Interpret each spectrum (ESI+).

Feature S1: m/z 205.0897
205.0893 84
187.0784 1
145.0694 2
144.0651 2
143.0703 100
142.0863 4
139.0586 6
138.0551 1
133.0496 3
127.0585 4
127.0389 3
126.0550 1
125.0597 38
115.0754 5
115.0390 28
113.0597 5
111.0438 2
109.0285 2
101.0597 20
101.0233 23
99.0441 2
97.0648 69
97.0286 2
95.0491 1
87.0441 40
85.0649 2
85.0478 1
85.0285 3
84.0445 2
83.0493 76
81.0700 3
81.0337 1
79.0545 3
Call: Tentative composition C9H17O3S+. A better scan would help confirm this. (p = 0.73). Observed at 51 s.
Peak formulas, by exact mass: 83.0493: C5H7O+; 87.0441: C4H7O2+; 97.0648: C6H9O+; 101.0233: C4H5O3+; 101.0597: C5H9O2+; 113.0597: C6H9O2+; 115.0390: C5H7O3+; 115.0754: C6H11O2+; 125.0597: C7H9O2+; 139.0586: C8H11S+; 143.0703: C7H11O3+; 205.0893: C9H17O3S+ precursor

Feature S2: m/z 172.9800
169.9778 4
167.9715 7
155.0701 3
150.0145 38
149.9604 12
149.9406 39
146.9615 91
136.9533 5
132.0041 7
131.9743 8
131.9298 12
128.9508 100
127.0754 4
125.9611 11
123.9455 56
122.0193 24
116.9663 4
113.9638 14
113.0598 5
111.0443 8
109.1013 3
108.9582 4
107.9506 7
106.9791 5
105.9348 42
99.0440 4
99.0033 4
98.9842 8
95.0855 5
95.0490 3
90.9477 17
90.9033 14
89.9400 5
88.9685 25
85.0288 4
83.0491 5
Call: Likely inorganic or metal-containing ion. (p = 0.80). Observed at 48 s.

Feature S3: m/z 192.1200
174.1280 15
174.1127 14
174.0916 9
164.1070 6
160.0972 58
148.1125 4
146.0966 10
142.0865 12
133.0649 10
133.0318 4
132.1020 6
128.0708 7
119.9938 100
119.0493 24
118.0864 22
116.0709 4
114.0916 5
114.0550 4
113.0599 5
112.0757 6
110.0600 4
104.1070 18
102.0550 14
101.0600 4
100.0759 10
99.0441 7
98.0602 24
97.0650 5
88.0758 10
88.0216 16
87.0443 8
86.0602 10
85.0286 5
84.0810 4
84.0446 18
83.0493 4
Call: Small ions: 118.0864 C5H12NO2+. Observed at 39 s.

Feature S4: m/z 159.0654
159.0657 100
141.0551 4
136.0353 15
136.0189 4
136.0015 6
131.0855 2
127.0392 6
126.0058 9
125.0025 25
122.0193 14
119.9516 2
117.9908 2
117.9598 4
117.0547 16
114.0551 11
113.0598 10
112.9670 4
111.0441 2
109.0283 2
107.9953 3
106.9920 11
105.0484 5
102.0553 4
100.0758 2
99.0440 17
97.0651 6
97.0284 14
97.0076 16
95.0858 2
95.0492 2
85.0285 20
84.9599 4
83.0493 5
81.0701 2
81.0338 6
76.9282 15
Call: The ion is C7H11O4+. Possibly formed in the source. Observed at 44 s.

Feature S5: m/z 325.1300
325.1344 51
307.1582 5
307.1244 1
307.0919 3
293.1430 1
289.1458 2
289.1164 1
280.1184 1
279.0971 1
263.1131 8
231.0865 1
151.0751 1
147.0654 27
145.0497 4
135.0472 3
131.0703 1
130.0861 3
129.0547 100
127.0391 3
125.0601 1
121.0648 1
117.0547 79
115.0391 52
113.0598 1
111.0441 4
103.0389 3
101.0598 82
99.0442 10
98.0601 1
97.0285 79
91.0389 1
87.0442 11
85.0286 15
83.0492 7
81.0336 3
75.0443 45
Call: Small ions: 147.0654 C6H11O4+, 129.0547 C6H9O3+, 117.0547 C5H9O3+, 115.0391 C5H7O3+, 101.0598 C5H9O2+, 99.0442 C5H7O2+, 97.0285 C5H5O2+, 87.0442 C4H7O2+, 85.0286 C4H5O2+, 83.0492 C5H7O+, 75.0443 C3H7O2+. Observed at 52 s.

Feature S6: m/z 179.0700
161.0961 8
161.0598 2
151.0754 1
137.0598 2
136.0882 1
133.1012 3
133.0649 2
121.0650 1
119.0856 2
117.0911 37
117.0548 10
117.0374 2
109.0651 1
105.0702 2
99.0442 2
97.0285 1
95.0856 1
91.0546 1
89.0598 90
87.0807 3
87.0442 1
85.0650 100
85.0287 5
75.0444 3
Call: Small ions: 117.0911 C6H13O2+, 85.0650 C5H9O+, 85.0287 C4H5O2+. Observed at 39 s.

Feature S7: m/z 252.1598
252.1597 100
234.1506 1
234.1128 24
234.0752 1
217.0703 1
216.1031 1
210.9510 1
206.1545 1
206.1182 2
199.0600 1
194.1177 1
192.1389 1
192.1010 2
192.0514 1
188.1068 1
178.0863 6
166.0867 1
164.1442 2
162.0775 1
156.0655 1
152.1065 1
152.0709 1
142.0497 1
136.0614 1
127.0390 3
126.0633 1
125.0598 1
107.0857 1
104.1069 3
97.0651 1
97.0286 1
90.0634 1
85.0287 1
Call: C14H22NO3+; most likely C14H21NO3 as [M+H]+. No structure assigned. Observed at 43 s.

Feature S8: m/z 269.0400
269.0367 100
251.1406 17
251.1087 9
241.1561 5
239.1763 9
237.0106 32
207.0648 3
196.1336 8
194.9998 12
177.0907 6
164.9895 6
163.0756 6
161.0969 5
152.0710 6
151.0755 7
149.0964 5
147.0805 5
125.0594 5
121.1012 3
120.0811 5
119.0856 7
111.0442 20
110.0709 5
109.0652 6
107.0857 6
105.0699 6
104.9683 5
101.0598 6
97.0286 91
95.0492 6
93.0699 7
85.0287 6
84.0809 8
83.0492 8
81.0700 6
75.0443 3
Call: Tentative composition C8H15KNaO6+. Another ion of the same compound would help confirm this. (p = 0.64). Observed at 39 s.
Peak formulas, by exact mass: 81.0700: C6H9+; 83.0492: C5H7O+; 85.0287: C4H5O2+; 93.0699: C7H9+; 95.0492: C6H7O+; 97.0286: C5H5O2+; 101.0598: C5H9O2+; 105.0699: C8H9+; 109.0652: C7H9O+; 111.0442: C6H7O2+; 125.0594: C7H9O2+

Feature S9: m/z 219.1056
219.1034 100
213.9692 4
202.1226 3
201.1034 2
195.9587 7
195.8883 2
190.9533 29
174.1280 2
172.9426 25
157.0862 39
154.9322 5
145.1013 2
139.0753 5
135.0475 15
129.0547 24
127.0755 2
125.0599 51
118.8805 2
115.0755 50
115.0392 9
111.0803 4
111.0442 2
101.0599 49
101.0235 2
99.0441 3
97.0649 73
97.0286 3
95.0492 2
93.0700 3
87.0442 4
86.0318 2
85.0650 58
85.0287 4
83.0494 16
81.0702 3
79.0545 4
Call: Small ions: 157.0862 C8H13O3+, 129.0547 C6H9O3+, 115.0755 C6H11O2+, 115.0392 C5H7O3+, 101.0599 C5H9O2+, 97.0649 C6H9O+, 85.0650 C5H9O+, 85.0287 C4H5O2+, 83.0494 C5H7O+. Formula candidates: C10H19O3S+ (score 0.40, explains 80%). Observed at 41 s.

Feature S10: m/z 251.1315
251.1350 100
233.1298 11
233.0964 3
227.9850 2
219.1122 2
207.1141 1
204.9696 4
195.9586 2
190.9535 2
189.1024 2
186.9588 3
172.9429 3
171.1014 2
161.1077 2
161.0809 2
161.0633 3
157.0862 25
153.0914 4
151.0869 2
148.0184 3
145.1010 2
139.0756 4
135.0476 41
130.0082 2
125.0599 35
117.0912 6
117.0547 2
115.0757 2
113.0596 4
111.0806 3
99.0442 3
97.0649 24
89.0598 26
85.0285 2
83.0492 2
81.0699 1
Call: Formula candidates: C11H23O4S+ (score 0.55, explains 78%). If right, neutral C11H22O4S, [M+H]+. Under C11H23O4S+: assigned ions: 171.1014 C9H15O3+, 161.0809 C7H13O4+, 161.0633 C7H13O2S+, 157.0862 C8H13O3+, 153.0914 C9H13O2+, 139.0756 C8H11O2+, 135.0476 C5H11O2S+, 125.0599 C7H9O2+, 117.0912 C6H13O2+, 117.0547 C5H9O3+, 115.0757 C6H11O2+, 113.0596 C6H9O2+, 111.0806 C7H11O+, 99.0442 C5H7O2+, 97.0649 C6H9O+, 89.0598 C4H9O2+, 85.0285 C4H5O2+, 83.0492 C5H7O+. Observed at 40 s.

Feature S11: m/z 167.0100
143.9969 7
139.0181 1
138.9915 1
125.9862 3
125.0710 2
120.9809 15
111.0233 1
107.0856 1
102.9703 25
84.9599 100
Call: Reads as calcium adduct ion (CaC3H8N2O2Na+). (p = 0.86). Observed at 45 s.

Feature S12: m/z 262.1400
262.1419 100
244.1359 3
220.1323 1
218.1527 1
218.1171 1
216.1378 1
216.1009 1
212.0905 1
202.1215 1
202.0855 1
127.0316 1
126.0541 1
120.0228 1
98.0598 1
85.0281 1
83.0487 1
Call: Small ions: 98.0598 C5H8NO+, 85.0281 C4H5O2+, 83.0487 C5H7O+. Observed at 43 s.

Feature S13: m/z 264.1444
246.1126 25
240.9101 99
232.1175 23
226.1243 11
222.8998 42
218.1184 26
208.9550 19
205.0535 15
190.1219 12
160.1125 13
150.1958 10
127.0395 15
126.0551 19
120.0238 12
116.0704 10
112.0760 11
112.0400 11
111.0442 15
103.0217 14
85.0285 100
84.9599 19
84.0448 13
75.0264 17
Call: The ion is C11H22NO6+. A better scan would help confirm this. Observed at 46 s.

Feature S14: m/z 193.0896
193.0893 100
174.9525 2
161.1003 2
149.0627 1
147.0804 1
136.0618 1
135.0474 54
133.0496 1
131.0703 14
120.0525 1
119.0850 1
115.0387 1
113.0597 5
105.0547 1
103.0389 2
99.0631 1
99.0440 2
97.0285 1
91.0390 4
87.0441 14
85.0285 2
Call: Tentative composition C8H17O3S+. A better scan would help confirm this. (p = 0.83). Observed at 51 s.
Candidates for C8H17O3S [M]+, with the chance of each: COC(=O)CC(O)CC[S+](C)C (in silico), p=0.10; not listed, p=0.90
Peak formulas, by exact mass: 85.0285: C4H5O2+; 87.0441: C4H7O2+; 91.0390: C3H7O3+; 113.0597: C6H9O2+; 131.0703: C6H11O3+; 135.0474: C5H11O2S+; 193.0893: C8H17O3S+ precursor

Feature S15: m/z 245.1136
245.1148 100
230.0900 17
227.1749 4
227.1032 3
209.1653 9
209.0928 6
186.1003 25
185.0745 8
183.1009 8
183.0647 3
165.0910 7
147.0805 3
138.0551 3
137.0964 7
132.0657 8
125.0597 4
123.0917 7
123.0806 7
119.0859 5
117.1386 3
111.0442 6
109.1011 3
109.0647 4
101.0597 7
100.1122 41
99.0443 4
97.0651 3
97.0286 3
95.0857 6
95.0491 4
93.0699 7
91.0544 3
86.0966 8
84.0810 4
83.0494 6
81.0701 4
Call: Tentative composition C10H17N2O5+. (p = 0.53). Observed at 39 s.
Candidates for C10H16N2O5 [M+H]+, with the chance of each: Palythine, COC1=C(N)CC(O)(CO)CC1=NCC(=O)O, p=0.12; not listed, p=0.88
Peak formulas, by exact mass: 81.0701: C6H9+; 83.0494: C5H7O+; 84.0810: C5H10N+; 86.0966: C5H12N+; 91.0544: C7H7+; 93.0699: C7H9+; 95.0491: C6H7O+; 95.0857: C7H11+; 97.0286: C5H5O2+; 97.0651: C6H9O+; 99.0443: C5H7O2+; 100.1122: C6H14N+; 101.0597: C5H9O2+; 109.0647: C7H9O+; 109.1011: C8H13+; 111.0442: C6H7O2+; 119.0859: C9H11+; 123.0806: C8H11O+; 123.0917: C7H11N2+; 125.0597: C7H9O2+; 132.0657: C5H10NO3+; 137.0964: C9H13O+; 138.0551: C7H8NO2+; 183.0647: C9H11O4+; 209.0928: C10H13N2O3+; 227.1032: C10H15N2O4+; 230.0900: C9H14N2O5+•; 245.1148: C10H17N2O5+ precursor

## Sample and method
Source given for the study: environmental samples
Instrument: Q Exactive
Material: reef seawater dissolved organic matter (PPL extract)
Extract: solid-phase extraction (PPL)
Setting: coral reef, Moorea
Project: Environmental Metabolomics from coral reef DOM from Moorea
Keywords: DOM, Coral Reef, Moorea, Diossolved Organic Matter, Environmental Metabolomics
